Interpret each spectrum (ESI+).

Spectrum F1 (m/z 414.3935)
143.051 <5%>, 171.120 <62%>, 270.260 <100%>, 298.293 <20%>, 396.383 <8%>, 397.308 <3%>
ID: Ion formula C25H52NO3+; adduct and structure open. A better scan would help confirm this. Some main peaks are unassigned, so the spectrum may be mixed. Eluted at 1849 s.

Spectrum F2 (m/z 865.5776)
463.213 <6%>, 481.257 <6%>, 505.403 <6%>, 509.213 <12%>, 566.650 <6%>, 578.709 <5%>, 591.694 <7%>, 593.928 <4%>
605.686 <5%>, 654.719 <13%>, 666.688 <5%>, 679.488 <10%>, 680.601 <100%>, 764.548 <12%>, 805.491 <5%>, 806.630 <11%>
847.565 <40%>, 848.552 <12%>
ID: Ion formula C45H86O13P+; adduct and structure open. This ion alone may not settle the call. Eluted at 1865 s.

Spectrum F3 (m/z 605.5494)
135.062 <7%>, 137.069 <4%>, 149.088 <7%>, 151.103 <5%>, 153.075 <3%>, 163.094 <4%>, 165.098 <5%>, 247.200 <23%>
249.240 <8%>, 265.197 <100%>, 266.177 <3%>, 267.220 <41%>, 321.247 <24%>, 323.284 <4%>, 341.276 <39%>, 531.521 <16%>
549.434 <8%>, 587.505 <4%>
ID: Tentative composition C39H73O4+. A better scan would help confirm this. Eluted at 1868 s.

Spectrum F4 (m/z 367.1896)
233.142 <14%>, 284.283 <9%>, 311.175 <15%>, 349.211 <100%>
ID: Ion formula C23H27O4+; adduct and structure open. A better scan would help confirm this. Some main peaks are unassigned, so the spectrum may be mixed. Eluted at 1872 s.

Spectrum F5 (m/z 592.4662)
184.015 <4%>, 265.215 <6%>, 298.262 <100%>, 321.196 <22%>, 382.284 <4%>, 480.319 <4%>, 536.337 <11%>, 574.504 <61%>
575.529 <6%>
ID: Ion formula C32H67NO6P+; adduct and structure open. A better scan would help confirm this. Eluted at 1874 s.

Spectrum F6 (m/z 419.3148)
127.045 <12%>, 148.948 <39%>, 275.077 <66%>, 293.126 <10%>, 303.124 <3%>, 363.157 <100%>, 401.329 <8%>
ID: Ion formula C26H43O4+; adduct and structure open. A better scan would help confirm this. Some main peaks are unassigned, so the spectrum may be mixed. Eluted at 1875 s.

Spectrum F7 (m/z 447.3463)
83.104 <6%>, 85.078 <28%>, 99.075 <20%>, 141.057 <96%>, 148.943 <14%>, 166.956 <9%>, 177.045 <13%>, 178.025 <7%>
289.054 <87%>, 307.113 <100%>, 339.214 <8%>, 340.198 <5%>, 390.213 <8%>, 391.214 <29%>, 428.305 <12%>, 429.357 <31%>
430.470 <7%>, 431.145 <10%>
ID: Tentative composition C28H47O4+. A better scan would help confirm this. Some main peaks are unassigned, so the spectrum may be mixed. Eluted at 1876 s.

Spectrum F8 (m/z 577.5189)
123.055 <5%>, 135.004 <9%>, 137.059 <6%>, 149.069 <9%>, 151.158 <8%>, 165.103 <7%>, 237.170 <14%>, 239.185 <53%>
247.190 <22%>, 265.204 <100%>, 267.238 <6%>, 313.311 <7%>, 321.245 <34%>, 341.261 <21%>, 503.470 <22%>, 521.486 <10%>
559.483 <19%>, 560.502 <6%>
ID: Ion formula C37H69O4+; adduct and structure open. A better scan would help confirm this. Some main peaks are unassigned, so the spectrum may be mixed. Eluted at 1881 s.

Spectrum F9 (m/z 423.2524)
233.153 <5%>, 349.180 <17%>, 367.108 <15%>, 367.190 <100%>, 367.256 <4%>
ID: Mass differences fit C4H8 to 367.190. Ranked ion formulas (unconfirmed): C27H35O4+ 0.80. If C27H35O4+: main product ions: 367.190 C23H27O4+, 349.180 C23H25O3+, 233.153 C15H21O2+. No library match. Eluted at 1884 s.

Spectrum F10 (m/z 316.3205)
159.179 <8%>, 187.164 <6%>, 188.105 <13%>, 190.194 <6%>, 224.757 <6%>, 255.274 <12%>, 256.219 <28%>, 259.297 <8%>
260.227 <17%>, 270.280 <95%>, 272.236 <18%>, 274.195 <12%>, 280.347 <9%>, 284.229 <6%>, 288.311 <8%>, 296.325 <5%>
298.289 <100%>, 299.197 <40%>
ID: Tentative composition C19H42NO2+. Eluted at 1890 s.

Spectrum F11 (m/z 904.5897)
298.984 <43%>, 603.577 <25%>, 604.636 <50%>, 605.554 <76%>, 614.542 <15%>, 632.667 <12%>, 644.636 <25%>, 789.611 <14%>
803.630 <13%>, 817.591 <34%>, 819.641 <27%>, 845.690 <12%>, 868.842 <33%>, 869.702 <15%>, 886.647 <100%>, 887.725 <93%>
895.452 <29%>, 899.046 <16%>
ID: Tentative composition C47H87NO13P+. Eluted at 1893 s.

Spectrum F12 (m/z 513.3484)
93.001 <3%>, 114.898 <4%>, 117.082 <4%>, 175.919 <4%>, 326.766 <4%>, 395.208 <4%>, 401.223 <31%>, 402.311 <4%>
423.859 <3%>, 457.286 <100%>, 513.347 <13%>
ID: Tentative composition C32H50O3P+. (p = 0.71). Eluted at 1894 s.
Candidates for C32H49O3P [M+H]+, with the chance of each: CC(C)COp1oc2c(CC(C)C)cc(CC(C)C)cc2c2cc(CC(C)C)cc(CC(C)C)c2o1 (0.17) | CC(C)COp1oc2c(C(C)(C)C)cc(C(C)(C)C)cc2c2cc(C(C)(C)C)cc(C(C)(C)C)c2o1 (0.04) | something else (0.79)
Peak formulas, by exact mass: 401.223 C24H34O3P+ (loss of C8H16) | 457.286 C28H42O3P+ (loss of C4H8) | 513.347 precursor

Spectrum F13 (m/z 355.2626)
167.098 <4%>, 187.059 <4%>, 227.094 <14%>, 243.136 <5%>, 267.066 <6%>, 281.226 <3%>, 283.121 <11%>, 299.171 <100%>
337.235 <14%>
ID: Tentative composition C24H35O2+. A better scan would help confirm this. Some main peaks are unassigned, so the spectrum may be mixed. Eluted at 1898 s.

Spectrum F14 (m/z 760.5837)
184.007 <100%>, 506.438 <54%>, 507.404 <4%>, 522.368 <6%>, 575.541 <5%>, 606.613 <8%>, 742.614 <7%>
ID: Ion formula C42H83NO8P+; adduct and structure open. A better scan would help confirm this. (p = 0.96). Eluted at 1902 s.

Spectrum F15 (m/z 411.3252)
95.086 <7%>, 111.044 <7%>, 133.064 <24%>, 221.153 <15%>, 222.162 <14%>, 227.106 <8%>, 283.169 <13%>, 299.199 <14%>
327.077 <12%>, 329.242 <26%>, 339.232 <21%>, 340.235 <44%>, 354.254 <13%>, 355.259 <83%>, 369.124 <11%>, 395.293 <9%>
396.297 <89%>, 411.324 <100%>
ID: Tentative composition C28H43O2+. Eluted at 1904 s.

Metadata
Species: Homo sapiens
Acquired on: LTQ Orbitrap Velos
Preparation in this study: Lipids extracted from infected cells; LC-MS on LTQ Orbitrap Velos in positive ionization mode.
Material: cells
Treatment: mock infection
Method: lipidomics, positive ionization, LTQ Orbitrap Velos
Dose: MOI 5
Strain: 2B4
Time: 12 h post-infection
Data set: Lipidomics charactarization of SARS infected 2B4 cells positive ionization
Tags: proteomics
